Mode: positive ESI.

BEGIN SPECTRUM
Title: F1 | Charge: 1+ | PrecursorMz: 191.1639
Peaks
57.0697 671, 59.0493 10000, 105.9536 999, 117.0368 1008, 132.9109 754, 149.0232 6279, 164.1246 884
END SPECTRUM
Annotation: Low-mass fragments fit 59.0493 C3H7O+, 57.0697 C4H9+. Retention 831 s.

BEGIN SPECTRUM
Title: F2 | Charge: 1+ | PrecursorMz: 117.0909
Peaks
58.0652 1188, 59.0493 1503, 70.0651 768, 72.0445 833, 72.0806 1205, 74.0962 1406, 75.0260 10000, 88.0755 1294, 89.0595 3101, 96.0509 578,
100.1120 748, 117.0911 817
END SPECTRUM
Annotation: Low-mass fragments fit 89.0595 C4H9O2+, 88.0755 C4H10NO+, 72.0806 C4H10N+, 72.0445 C3H6NO+, 70.0651 C4H8N+, 59.0493 C3H7O+, 58.0652 C3H8N+. Retention 841 s.

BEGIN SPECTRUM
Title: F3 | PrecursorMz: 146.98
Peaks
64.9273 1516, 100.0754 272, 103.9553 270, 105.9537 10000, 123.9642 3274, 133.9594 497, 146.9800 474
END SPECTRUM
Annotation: Reads as inorganic or metal-containing ion. Retention 761 s.

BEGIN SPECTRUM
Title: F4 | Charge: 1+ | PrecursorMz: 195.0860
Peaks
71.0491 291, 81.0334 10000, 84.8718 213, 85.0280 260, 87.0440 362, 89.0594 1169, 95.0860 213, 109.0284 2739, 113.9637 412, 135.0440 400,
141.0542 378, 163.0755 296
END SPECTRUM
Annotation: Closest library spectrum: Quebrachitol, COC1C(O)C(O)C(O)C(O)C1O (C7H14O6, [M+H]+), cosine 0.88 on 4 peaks; too weak to name it. Low-mass fragments fit 89.0594 C4H9O2+. Retention 837 s.

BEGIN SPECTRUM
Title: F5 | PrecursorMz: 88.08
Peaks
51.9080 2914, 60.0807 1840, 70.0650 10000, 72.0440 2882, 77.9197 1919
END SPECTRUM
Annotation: No annotation. Retention 798 s.

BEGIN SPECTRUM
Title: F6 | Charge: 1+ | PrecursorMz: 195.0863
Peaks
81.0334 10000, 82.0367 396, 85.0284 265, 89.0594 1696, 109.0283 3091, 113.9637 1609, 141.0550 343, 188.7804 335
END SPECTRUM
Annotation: Low-mass fragments fit 89.0594 C4H9O2+. Retention 751 s.

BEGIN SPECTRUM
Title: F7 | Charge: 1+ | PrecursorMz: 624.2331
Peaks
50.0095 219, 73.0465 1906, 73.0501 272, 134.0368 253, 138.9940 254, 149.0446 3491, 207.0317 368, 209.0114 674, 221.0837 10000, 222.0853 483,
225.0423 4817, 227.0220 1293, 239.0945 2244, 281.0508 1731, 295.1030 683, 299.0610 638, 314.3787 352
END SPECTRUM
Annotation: Reads as siloxane background ion. Retention 692 s.

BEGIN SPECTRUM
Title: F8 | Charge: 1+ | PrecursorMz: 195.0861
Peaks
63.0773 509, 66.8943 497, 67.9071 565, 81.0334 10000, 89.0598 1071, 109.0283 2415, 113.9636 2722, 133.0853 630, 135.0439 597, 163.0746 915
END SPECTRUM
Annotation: Low-mass fragments fit 89.0598 C4H9O2+. Retention 719 s.

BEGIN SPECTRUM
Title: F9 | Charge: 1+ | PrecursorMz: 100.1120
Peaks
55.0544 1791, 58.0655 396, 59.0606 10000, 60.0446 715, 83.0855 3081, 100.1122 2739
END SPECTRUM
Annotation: Low-mass fragments fit 83.0855 C6H11+, 55.0544 C4H7+. Retention 816 s.

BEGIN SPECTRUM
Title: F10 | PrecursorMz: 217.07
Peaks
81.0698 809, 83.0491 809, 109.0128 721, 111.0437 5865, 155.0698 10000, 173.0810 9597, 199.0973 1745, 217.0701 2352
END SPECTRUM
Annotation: Low-mass fragments fit 81.0698 C6H9+. Retention 840 s.

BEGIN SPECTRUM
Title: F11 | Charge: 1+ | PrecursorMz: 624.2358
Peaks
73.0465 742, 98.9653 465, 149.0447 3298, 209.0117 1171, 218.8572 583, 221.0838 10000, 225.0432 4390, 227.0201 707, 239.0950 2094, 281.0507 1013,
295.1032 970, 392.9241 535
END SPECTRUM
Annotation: Reads as siloxane background ion. Retention 748 s.

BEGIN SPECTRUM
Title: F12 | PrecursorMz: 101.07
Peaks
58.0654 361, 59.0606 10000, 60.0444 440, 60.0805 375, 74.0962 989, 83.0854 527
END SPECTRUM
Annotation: Low-mass fragments fit 59.0606 C2H7N2+. Retention 804 s.

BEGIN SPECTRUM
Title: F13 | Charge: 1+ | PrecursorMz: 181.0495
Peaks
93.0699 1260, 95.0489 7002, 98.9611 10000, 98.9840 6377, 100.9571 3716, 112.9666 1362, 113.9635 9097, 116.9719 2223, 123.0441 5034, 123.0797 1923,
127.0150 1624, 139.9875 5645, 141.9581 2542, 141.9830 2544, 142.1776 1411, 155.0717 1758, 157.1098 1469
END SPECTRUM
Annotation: Low-mass fragments fit 93.0699 C7H9+. Retention 689 s.

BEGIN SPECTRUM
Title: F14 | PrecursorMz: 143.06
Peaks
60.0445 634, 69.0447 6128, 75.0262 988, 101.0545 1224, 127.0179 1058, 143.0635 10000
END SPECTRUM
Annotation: Not annotated. Retention 843 s.

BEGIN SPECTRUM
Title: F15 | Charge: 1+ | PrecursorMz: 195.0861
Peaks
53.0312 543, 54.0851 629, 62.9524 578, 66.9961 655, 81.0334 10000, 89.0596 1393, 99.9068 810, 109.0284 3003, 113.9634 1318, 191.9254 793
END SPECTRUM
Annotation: Low-mass fragments fit 89.0596 C4H9O2+. Retention 783 s.

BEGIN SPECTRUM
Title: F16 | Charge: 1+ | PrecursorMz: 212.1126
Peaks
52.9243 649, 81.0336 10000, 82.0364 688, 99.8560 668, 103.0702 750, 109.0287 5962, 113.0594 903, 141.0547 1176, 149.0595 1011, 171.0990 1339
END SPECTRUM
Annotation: No confident match or formula. Retention 821 s.

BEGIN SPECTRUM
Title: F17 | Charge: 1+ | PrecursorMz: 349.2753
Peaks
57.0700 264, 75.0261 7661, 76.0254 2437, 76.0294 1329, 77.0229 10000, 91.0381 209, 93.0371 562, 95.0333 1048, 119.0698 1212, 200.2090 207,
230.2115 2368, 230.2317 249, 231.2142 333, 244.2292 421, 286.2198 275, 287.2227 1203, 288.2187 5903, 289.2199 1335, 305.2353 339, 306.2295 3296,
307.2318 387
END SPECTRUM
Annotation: Low-mass fragments fit 119.0698 C5H11O3+, 77.0229 C2H5O3+. Retention 690 s.

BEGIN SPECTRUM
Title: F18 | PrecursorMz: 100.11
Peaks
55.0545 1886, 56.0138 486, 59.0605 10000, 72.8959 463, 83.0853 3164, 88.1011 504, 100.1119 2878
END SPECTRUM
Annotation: Low-mass fragments fit 83.0853 C6H11+. Retention 804 s.

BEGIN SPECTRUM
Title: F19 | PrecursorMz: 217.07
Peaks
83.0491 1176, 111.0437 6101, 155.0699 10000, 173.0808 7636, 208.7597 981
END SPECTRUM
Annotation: No annotation. Retention 762 s.

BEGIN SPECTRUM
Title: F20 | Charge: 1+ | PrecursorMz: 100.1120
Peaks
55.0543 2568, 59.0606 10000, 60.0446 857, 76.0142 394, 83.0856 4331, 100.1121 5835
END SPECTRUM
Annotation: Low-mass fragments fit 83.0856 C6H11+, 55.0543 C4H7+. Retention 751 s.

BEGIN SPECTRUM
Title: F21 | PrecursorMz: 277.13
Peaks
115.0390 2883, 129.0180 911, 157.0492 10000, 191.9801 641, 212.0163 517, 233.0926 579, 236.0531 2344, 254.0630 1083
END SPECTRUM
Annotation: Low-mass fragments fit 115.0390 C5H7O3+. Retention 813 s.

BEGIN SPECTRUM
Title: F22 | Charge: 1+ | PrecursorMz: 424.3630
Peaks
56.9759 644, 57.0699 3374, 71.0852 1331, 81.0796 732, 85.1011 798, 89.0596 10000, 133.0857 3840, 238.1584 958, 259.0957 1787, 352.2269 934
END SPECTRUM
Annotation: Low-mass fragments fit 89.0596 C4H9O2+, 85.1011 C6H13+, 71.0852 C5H11+, 57.0699 C4H9+. Retention 689 s.

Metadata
The study covers: Bacteria, Fungi
Instrument: Q Exactive Plus
Study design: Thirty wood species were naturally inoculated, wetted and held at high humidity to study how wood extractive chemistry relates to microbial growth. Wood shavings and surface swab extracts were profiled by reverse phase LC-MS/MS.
Extract: 50% methanol soak
Method: reverse phase LC-MS/MS, Q Exactive Plus
Material: wood shavings extract
Project: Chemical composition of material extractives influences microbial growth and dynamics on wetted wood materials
